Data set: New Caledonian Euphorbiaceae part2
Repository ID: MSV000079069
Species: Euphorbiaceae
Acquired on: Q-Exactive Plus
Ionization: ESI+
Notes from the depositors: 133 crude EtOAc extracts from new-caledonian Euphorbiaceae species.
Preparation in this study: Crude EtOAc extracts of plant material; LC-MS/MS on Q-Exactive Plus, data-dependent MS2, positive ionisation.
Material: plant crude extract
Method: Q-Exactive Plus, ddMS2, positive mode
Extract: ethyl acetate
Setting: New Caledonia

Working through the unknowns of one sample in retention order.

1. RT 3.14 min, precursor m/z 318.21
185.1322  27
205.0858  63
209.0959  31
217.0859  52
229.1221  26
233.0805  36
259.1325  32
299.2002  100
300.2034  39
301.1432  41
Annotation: No confident formula. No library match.

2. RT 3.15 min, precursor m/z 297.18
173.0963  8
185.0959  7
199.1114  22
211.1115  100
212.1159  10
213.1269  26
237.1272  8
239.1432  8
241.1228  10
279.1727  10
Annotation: No confident formula. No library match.

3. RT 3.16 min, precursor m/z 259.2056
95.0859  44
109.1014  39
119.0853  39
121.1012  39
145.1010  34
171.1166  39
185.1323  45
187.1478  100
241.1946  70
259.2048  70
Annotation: By mass alone: 171.1166 C13H15+, 145.1010 C11H13+, 121.1012 C9H13+, 119.0853 C9H11+, 109.1014 C8H13+, 95.0859 C7H11+. No confident formula. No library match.

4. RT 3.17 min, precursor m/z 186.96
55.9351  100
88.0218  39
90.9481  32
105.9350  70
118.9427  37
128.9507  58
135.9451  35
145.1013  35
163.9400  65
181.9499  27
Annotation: Reads as inorganic or metal-containing ion. Estimated probability 0.80.

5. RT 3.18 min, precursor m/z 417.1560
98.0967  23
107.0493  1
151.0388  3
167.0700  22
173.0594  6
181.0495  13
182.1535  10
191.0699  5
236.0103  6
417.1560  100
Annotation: By mass alone: 151.0388 C8H7O3+, 107.0493 C7H7O+, 98.0967 C6H12N+. No confident formula. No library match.

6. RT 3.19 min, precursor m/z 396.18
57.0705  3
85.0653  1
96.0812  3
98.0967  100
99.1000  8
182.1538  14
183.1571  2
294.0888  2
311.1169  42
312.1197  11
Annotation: By mass alone: 98.0967 C6H12N+. No confident formula. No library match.

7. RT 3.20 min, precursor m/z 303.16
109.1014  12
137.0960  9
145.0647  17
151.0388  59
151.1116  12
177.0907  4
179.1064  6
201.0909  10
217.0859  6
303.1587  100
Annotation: By mass alone: 151.1116 C10H15O+, 151.0388 C8H7O3+, 145.0647 C10H9O+, 137.0960 C9H13O+, 109.1014 C8H13+. No confident formula. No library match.

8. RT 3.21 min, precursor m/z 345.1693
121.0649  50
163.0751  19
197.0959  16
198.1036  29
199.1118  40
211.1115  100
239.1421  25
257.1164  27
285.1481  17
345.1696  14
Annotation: By mass alone: 121.0649 C8H9O+. No confident formula. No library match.

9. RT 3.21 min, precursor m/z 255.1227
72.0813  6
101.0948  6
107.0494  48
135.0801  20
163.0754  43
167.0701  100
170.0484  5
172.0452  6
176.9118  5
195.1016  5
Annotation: By mass alone: 107.0494 C7H7O+, 72.0813 C4H10N+. No confident formula. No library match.

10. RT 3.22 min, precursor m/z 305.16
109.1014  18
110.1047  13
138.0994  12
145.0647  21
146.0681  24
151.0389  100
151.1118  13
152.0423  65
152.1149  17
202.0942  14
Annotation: By mass alone: 151.1118 C10H15O+, 109.1014 C8H13+. No confident formula. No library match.

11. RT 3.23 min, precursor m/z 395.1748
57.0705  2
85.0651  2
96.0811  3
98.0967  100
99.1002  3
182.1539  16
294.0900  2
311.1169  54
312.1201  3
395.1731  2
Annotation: By mass alone: 98.0967 C6H12N+. No confident formula. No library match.

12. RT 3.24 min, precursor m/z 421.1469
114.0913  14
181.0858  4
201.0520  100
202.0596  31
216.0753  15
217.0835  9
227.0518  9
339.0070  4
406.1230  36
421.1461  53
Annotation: By mass alone: 114.0913 C6H12NO+. No confident formula. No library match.

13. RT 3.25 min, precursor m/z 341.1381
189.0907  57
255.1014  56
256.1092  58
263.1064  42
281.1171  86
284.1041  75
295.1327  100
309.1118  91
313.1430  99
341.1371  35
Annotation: No confident formula. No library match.

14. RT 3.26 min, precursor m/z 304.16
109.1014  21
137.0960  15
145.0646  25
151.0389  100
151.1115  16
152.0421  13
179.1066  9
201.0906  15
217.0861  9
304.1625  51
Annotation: No confident formula. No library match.

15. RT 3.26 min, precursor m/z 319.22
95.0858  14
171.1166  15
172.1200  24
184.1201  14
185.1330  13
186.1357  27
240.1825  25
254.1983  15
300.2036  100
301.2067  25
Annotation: By mass alone: 172.1200 C6H14N5O+, 171.1166 C13H15+, 95.0858 C7H11+. No confident formula. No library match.

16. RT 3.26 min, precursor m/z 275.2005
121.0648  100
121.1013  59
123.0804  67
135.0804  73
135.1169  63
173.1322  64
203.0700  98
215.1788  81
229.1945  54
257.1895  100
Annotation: By mass alone: 135.1169 C10H15+, 135.0804 C9H11O+, 123.0804 C8H11O+, 121.1013 C9H13+, 121.0648 C8H9O+. No confident formula. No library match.

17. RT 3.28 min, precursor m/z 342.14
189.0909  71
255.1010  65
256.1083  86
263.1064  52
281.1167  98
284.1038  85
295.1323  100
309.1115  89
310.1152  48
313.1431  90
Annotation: No confident formula. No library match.

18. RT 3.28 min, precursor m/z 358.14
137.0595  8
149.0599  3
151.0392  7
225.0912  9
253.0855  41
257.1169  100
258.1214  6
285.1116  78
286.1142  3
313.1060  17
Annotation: No confident formula. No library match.

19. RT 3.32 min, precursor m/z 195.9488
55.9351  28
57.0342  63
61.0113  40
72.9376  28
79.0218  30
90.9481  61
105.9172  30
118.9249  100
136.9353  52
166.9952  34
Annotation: Reads as inorganic or metal-containing ion. Estimated probability 0.80.

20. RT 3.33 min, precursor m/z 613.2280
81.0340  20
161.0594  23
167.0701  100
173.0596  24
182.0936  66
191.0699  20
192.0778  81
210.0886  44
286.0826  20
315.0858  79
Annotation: By mass alone: 81.0340 C5H5O+. No confident formula. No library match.

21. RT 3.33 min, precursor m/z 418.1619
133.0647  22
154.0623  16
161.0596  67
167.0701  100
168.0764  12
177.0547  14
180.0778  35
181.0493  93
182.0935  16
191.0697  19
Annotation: By mass alone: 133.0647 C9H9O+. No confident formula. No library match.

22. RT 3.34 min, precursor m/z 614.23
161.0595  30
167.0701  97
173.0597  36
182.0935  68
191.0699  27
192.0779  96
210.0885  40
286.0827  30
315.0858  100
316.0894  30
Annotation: Ion formula probably C32H37O12+. The selected precursor is its M+1 isotope peak. Estimated probability 0.69.

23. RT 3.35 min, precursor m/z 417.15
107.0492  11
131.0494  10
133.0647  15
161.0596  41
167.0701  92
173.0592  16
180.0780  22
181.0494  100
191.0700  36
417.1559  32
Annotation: By mass alone: 133.0647 C9H9O+, 107.0492 C7H7O+. No confident formula. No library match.

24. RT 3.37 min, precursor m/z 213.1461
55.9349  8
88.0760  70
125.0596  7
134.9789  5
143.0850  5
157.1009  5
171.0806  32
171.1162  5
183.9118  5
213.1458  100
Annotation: No confident formula. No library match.

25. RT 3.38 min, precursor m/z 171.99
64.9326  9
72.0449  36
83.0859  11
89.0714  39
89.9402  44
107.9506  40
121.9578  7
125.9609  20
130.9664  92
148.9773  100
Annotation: Reads as inorganic or metal-containing ion. Estimated probability 0.80.

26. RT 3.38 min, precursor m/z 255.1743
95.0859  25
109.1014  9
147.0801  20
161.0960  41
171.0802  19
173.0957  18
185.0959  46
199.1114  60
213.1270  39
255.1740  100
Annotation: By mass alone: 171.0802 C12H11O+, 161.0960 C11H13O+, 109.1014 C8H13+, 95.0859 C7H11+. No confident formula. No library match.

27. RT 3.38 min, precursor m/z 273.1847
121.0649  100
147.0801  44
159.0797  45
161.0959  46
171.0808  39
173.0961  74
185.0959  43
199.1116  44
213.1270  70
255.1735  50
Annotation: By mass alone: 161.0959 C11H13O+, 121.0649 C8H9O+. No confident formula. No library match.

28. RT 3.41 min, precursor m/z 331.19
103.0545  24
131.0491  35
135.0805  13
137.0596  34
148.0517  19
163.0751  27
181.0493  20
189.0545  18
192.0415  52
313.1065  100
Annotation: By mass alone: 135.0805 C9H11O+, 103.0545 C8H7+. No confident formula. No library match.

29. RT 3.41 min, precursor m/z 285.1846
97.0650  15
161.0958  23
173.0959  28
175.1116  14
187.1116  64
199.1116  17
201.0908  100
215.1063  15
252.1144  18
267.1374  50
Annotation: By mass alone: 173.0959 C12H13O+, 97.0650 C6H9O+. No confident formula. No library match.

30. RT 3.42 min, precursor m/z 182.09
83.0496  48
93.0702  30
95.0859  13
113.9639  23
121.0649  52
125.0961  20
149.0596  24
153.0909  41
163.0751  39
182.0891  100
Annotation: By mass alone: 83.0496 C5H7O+. No confident formula. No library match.

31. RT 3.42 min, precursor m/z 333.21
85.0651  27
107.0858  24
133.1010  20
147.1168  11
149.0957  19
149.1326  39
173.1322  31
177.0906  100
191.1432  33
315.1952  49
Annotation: By mass alone: 149.1326 C11H17+, 147.1168 C11H15+, 133.1010 C10H13+, 107.0858 C8H11+, 85.0651 C5H9O+. No confident formula. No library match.

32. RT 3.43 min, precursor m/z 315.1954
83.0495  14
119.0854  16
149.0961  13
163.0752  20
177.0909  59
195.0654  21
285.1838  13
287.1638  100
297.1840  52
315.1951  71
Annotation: By mass alone: 149.0961 C10H13O+, 119.0854 C9H11+, 83.0495 C5H7O+. No confident formula. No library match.

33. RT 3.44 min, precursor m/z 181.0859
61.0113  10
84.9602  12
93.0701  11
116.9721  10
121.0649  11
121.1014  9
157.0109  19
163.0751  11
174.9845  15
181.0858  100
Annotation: By mass alone: 121.1014 C9H13+, 121.0649 C8H9O+, 93.0701 C7H9+. No confident formula. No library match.

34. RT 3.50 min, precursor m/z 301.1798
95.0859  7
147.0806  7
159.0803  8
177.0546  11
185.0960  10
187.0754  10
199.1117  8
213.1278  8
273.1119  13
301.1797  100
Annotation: By mass alone: 159.0803 C11H11O+, 95.0859 C7H11+. No confident formula. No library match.
